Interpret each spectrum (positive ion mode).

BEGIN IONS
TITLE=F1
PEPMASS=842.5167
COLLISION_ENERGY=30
184.073 999 C5H15NO4P+
185.077 33
END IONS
Best ion formula, uncertain: C44H77NO12P+. (p = 0.58) The spectrum may be mixed. Observed at 3.9 min.
Possible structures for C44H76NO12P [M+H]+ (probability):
CCCCCC(O)C=CC1C(O)CC(O)C1CC=CCC(=O)OCC(COP(=O)([O-])OCC[N+](C)(C)C)OC(=O)CCCCCCCCc1oc(CCC)c(C)c1C (13%)
CCCCCC(O)C=CC1C(O)CC(O)C1CC=CCC(=O)OC(COC(=O)CCCCCCCCc1oc(CCC)c(C)c1C)COP(=O)([O-])OCC[N+](C)(C)C (11%)
something else (76%)

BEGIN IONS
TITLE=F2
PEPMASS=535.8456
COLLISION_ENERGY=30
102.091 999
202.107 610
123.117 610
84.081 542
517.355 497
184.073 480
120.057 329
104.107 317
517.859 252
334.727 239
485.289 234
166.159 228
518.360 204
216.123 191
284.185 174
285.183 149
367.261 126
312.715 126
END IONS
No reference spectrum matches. Formula: undetermined. Fragments with one fitting formula: 123.117 C9H15+, 104.107 C5H14NO+, 102.091 C5H12NO+, 84.081 C5H10N+. Often a marker: 104.107 (choline), 84.081 (lysine or pipecolate immonium); isomers are possible. The spectrum may be mixed. Observed at 3.9 min.

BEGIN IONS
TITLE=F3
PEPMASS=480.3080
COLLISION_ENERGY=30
339.289 999 C21H39O3+
88.112 248 C5H14N+
164.136 204
216.072 203
END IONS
Likely the lipid LPE 18:1 (C23H46NO7P, [M+H]+). (p = 0.72) The spectrum may be mixed. Observed at 3.9 min.

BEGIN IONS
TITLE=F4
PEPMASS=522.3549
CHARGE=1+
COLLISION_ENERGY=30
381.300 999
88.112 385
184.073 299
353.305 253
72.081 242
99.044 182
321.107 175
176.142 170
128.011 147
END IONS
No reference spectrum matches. Candidate ion formulas, none certain: C31H49NNaO4+ 0.09. Fragments with one fitting formula: 99.044 C5H7O2+, 88.112 C5H14N+, 72.081 C4H10N+. The spectrum may be mixed. Observed at 3.9 min.

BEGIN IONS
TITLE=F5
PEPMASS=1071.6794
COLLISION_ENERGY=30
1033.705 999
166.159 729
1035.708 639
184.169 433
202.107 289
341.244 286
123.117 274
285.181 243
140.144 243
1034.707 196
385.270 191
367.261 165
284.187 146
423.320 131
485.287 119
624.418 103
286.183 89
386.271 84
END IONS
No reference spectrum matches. Formula: undetermined. Fragments with one fitting formula: 166.159 C11H20N+, 123.117 C9H15+. The spectrum may be mixed. Observed at 3.9 min.

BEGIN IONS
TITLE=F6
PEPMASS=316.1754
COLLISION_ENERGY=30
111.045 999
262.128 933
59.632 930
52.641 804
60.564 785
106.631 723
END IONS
Best ion formula, uncertain: C15H26NO6+. A better scan would help confirm this. The spectrum may be mixed. Observed at 3.9 min.

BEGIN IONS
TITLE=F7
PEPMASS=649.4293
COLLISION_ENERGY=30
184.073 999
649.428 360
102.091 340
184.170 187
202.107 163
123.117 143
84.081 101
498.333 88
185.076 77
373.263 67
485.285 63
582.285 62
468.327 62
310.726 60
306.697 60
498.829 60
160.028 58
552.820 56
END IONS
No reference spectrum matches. Formula: undetermined. Fragments with one fitting formula: 123.117 C9H15+, 102.091 C5H12NO+, 84.081 C5H10N+. The spectrum may be mixed. Observed at 3.9 min.

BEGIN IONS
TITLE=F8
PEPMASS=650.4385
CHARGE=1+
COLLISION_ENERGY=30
184.073 999 C5H15NO4P+
102.091 63 C5H12NO+
123.118 56
650.436 41 precursor
86.097 39
285.183 38
509.397 36
347.805 27
END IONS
Likely the lipid PC 25:1;O (C33H64NO9P, [M+H]+). (p = 0.75) The spectrum may be mixed. Observed at 3.9 min.

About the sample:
Organism: Caenorhabditis elegans
Acquired on: Thermo Orbitrap ID-X Tribrid
Medium: NGM plates with OP50, 51 mM NaCl
Method: positive mode lipidomics, C18
Material: whole worms (day 1 adults)
Genotype: wild type
Time: day 1 adult
Sample metadata: sample source: C.Elegans tissue
Data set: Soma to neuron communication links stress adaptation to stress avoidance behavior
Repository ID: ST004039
